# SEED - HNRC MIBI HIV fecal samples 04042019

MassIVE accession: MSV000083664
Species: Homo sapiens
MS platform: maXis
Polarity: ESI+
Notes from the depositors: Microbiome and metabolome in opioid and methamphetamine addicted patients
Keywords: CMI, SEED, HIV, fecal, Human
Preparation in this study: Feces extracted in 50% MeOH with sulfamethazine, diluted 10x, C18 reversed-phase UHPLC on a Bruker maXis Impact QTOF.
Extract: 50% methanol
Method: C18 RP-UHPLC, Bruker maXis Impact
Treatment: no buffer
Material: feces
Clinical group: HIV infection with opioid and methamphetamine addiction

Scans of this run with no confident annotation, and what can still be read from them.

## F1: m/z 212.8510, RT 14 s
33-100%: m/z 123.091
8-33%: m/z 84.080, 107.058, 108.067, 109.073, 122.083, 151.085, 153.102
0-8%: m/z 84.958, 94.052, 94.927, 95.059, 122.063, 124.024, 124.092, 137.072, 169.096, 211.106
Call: Formula: undetermined. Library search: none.

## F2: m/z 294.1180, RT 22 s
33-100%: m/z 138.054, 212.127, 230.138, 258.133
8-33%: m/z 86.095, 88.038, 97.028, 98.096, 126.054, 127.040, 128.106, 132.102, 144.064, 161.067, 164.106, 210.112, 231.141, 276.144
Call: Ion formula C11H20NO8+; adduct and structure open.

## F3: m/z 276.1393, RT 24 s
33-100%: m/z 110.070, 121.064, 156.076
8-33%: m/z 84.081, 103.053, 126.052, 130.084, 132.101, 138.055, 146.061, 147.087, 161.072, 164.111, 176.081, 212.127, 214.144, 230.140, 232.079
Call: Small ions: 84.081 C5H10N+. Formula: undetermined. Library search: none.

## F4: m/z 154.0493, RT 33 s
33-100%: m/z 108.044 [C6H6NO+], 154.049 [C7H8NO3+ (precursor)]
8-33%: m/z 110.061
0-8%: m/z 67.042, 78.034 [C5H4N+], 80.049 [C5H6N+], 82.065, 94.029 [C5H4NO+], 95.013, 109.050, 111.032 [C5H5NO2+•], 120.010, 126.054 [C6H8NO2+], 136.039 [C7H6NO2+], 140.032, 141.039
Call: C7H8NO3+; most likely C7H7NO3 as [M+H]+. No structure assigned. This scan alone may not settle the call.
Candidates for C7H7NO3 [M+H]+, with the chance of each: 5-Aminosalicylic acid, Nc1ccc(O)c(C(=O)O)c1 0.25; none of these 0.75

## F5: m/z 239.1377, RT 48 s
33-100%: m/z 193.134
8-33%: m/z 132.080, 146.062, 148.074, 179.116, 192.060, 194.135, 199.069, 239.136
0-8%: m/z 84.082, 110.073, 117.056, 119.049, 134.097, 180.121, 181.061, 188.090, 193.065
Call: Losses from the precursor: C2H4O2 to 179.116, C3H9NO2 to 148.074. Tentative formulas, best first: C12H19N2O3+ 0.67. Top candidate: [M+H]+ of C12H18N2O3. Assuming C12H19N2O3+: peaks explained: 193.134 C11H17N2O+, 181.061 C8H9N2O3+, 179.116 C10H15N2O+, 134.097 C9H12N+, 132.080 C9H10N+, 119.049 C8H7O+. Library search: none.

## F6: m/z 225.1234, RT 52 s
33-100%: m/z 161.107 [C10H13N2+]
8-33%: m/z 107.047, 116.069 [C5H10NO2+], 120.081 [C8H10N+], 123.092, 207.111, 223.143
0-8%: m/z 95.059 [C5H7N2+], 108.067, 134.065
Call: C11H17N2O3+; most likely C11H16N2O3 as [M+H]+. No structure assigned.

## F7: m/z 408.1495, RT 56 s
33-100%: m/z 151.040, 178.049 [C9H8NO3+], 179.033 [C9H7O4+], 196.061 [C9H10NO4+]
8-33%: m/z 134.061, 150.053, 161.022 [C9H5O3+], 180.036, 182.041, 238.072
0-8%: m/z 122.061, 136.038 [C7H6NO2+], 160.039 [C9H6NO2+], 197.043 [C9H9O5+], 210.075 [C10H12NO4+], 298.094, 358.110 [C15H20NO9+], 406.160
Call: C16H26NO11+; most likely C16H25NO11 as [M+H]+. No structure assigned. This scan alone may not settle the call.

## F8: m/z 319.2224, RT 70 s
33-100%: m/z 144.080 [C10H10N+], 265.190 [C15H25N2O2+]
8-33%: m/z 86.097 [C5H12N+], 130.085 [C6H12NO2+], 154.120, 164.108, 172.132 [C9H18NO2+]
0-8%: m/z 84.082, 101.057, 145.082, 161.104, 170.153 [C10H20NO+], 181.132, 188.129, 189.101, 198.131, 229.092, 317.208
Call: Tentative composition C15H31N2O5+. This spectrum alone may not be enough to confirm it.
